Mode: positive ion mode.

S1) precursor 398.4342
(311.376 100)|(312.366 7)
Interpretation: Composition C26H56NO+; not identified further. A better scan would help confirm this. Much of the strong signal is not assigned to this ion. Retention time: 67.1 min.

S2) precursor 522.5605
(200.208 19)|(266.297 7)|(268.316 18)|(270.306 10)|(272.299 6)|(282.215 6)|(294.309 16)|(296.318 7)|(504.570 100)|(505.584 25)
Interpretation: Composition C35H72NO+; not identified further. A better scan would help confirm this. Retention time: 66.3 min.

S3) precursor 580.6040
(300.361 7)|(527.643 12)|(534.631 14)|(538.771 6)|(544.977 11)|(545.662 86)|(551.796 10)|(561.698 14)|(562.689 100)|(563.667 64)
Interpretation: Reads as inorganic or metal-containing ion. Confidence 0.65. Retention time: 66.3 min.

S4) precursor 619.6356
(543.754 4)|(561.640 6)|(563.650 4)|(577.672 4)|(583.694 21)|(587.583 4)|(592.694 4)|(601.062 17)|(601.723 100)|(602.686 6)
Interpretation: Composition C42H83O2+; not identified further. A better scan would help confirm this. Much of the strong signal is not assigned to this ion. Retention time: 67.1 min.

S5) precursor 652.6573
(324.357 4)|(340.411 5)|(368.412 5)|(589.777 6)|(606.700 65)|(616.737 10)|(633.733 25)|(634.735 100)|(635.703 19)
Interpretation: Reads as inorganic or metal-containing ion. Confidence 0.65. Retention time: 66.5 min.

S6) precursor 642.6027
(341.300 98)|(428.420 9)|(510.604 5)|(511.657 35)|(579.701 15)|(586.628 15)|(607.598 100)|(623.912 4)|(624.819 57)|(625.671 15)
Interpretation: Ion formula probably C39H80NO5+. A better scan would help confirm this. Much of the strong signal is not assigned to this ion. Retention time: 66.0 min.

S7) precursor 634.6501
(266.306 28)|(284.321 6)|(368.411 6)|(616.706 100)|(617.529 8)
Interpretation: Reads as inorganic or metal-containing ion. Confidence 0.65. Retention time: 66.8 min.

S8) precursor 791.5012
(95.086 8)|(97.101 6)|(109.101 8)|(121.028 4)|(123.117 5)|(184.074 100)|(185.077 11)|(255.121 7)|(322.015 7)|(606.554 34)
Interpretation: Low-mass fragments fit 109.101 C8H13+, 97.101 C7H13+, 95.086 C7H11+. No confident formula. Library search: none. Retention time: 66.3 min.

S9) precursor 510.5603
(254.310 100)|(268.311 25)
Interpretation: Ion formula probably C34H72NO+. A better scan would help confirm this. Retention time: 66.6 min.

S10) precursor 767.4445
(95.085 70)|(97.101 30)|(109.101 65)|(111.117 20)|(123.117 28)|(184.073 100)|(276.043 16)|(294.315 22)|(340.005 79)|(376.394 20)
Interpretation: Low-mass fragments fit 123.117 C9H15+, 111.117 C8H15+, 109.101 C8H13+, 97.101 C7H13+, 95.085 C7H11+. No confident formula. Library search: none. Retention time: 65.9 min.

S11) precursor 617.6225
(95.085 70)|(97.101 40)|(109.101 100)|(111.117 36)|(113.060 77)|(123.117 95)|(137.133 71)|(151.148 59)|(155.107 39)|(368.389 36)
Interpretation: Ion formula probably C42H81O2+. Another ion of the same compound would help confirm this. Confidence 0.79. Retention time: 66.9 min.
Peaks:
- 95.085 C7H11+
- 97.101 C7H13+
- 109.101 C8H13+
- 111.117 C8H15+
- 113.060 C6H9O2+
- 123.117 C9H15+
- 137.133 C10H17+
- 151.148 C11H19+
- 155.107 C9H15O2+

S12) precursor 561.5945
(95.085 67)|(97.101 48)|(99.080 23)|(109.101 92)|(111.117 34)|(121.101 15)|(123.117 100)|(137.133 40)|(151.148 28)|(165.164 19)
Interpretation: Low-mass fragments fit 165.164 C12H21+, 151.148 C11H19+, 137.133 C10H17+, 123.117 C9H15+, 121.101 C9H13+, 111.117 C8H15+, 109.101 C8H13+, 99.080 C6H11O+, 97.101 C7H13+, 95.085 C7H11+. Formula candidates: C39H77O+ 0.21. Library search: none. Retention time: 65.7 min.

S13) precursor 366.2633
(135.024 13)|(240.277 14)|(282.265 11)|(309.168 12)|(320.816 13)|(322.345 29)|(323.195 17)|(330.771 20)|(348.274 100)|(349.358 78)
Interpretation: Ion formula probably C21H36NO4+. Much of the strong signal is not assigned to this ion. Retention time: 65.6 min.

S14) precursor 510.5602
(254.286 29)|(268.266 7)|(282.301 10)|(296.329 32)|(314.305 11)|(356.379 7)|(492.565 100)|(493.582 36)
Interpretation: Composition C34H72NO+; not identified further. A better scan would help confirm this. Retention time: 65.5 min.

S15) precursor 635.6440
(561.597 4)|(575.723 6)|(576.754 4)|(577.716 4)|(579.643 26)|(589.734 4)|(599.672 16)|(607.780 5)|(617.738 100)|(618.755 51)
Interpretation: Reads as inorganic or metal-containing ion. Confidence 0.65. Retention time: 65.6 min.

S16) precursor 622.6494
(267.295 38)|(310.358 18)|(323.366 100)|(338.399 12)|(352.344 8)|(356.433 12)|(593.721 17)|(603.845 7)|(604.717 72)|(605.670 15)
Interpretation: Ion formula probably C41H84NO2+. Retention time: 66.4 min.

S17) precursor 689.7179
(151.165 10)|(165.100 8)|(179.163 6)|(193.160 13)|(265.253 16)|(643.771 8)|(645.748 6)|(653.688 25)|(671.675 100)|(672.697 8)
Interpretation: Reads as inorganic or metal-containing ion. Confidence 0.65. Retention time: 66.5 min.

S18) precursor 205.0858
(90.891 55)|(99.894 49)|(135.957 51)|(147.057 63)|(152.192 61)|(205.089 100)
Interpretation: Ion formula probably C12H13O3+. Retention time: 66.2 min.

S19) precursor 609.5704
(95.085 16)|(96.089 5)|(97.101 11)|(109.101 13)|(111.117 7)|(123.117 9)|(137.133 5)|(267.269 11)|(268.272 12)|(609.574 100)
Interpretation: Low-mass fragments fit 137.133 C10H17+, 123.117 C9H15+, 111.117 C8H15+, 109.101 C8H13+, 97.101 C7H13+, 95.085 C7H11+. No confident formula. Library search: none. Retention time: 66.1 min.

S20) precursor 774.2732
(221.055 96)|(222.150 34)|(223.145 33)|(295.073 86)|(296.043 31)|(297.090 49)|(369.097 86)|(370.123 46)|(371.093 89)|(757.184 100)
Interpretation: Reads as siloxane background ion. A better scan would help confirm this. Confidence 0.93. Retention time: 66.1 min.

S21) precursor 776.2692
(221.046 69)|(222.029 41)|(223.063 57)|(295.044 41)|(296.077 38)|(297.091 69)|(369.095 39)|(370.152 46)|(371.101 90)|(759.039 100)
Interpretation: Reads as siloxane background ion. A better scan would help confirm this. Confidence 0.93. Retention time: 66.2 min.

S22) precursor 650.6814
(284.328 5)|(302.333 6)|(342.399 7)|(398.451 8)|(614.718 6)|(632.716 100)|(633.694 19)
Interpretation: Reads as inorganic or metal-containing ion. Confidence 0.80. Retention time: 65.8 min.

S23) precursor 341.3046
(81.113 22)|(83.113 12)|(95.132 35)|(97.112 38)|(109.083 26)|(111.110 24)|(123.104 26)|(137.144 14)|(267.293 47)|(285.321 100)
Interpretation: Ion formula probably C21H41O3+. A better scan would help confirm this. Much of the strong signal is not assigned to this ion. Retention time: 66.1 min.

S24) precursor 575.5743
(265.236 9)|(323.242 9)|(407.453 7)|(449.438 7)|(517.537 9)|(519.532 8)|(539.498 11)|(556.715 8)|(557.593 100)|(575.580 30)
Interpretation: Ion formula probably C39H75O2+. A better scan would help confirm this. Much of the strong signal is not assigned to this ion. Retention time: 65.9 min.

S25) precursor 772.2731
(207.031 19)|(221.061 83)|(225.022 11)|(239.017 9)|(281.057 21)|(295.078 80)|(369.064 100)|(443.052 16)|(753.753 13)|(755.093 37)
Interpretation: Reads as siloxane background ion. A better scan would help confirm this. Confidence 0.93. Retention time: 66.1 min.

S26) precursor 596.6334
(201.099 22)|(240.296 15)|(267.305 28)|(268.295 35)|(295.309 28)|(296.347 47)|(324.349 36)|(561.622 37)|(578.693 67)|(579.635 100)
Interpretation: Ion formula probably C39H82NO2+. A better scan would help confirm this. Retention time: 66.2 min.

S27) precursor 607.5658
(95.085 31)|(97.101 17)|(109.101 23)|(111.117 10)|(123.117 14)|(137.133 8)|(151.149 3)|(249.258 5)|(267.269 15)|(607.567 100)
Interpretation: Composition C39H75O4+; not identified further. Likely class: Glycerolipids. Confidence 1.00. Retention time: 66.0 min.
Peaks:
- 95.085 C7H11+
- 97.101 C7H13+
- 109.101 C8H13+
- 111.117 C8H15+
- 123.117 C9H15+
- 137.133 C10H17+
- 151.149 C11H19+
- 249.258 C18H33+
- 267.269 C18H35O+
- 607.567 precursor

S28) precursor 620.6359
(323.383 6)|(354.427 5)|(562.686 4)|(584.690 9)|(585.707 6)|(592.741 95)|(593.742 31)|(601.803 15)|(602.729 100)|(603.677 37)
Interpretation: Reads as inorganic or metal-containing ion. Confidence 0.65. Retention time: 66.3 min.

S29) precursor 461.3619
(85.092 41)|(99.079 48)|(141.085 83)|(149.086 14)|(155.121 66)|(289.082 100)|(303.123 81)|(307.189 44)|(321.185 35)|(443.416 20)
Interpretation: Composition C29H49O4+; not identified further. A better scan would help confirm this. Much of the strong signal is not assigned to this ion. Retention time: 66.4 min.

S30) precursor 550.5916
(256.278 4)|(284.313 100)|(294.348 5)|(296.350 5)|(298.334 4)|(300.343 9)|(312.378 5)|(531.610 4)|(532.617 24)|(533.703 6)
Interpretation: Ion formula probably C37H76NO+. A better scan would help confirm this. Retention time: 67.1 min.

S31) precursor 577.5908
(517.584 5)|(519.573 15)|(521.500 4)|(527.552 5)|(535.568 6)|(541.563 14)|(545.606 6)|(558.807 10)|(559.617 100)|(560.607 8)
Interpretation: Ion formula probably C39H77O2+. A better scan would help confirm this. Retention time: 66.5 min.

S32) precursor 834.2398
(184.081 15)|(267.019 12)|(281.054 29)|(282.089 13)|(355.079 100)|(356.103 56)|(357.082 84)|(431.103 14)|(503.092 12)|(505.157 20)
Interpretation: Reads as siloxane background ion. A better scan would help confirm this. Confidence 0.93. Retention time: 66.0 min.

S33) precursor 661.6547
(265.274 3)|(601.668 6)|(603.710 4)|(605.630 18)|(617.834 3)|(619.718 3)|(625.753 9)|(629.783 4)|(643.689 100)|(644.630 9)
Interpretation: Reads as inorganic or metal-containing ion. Confidence 0.65. Retention time: 66.6 min.

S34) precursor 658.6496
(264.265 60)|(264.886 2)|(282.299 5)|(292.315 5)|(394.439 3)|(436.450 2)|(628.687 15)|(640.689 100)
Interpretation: Ion formula probably C44H84NO2+. Much of the strong signal is not assigned to this ion. Retention time: 66.5 min.

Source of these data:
Organism or sample type: Homo sapiens
MS platform: LTQ Orbitrap Velos
Preparation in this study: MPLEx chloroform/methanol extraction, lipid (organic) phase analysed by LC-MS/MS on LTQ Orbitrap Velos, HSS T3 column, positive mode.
Run details: extract: MPLEx chloroform phase (lipids); method: lipidomics, positive mode, HSS T3 column, LTQ Orbitrap Velos; treatment: mock infection; material: primary human microvascular endothelial cells; time: 24 h
Study: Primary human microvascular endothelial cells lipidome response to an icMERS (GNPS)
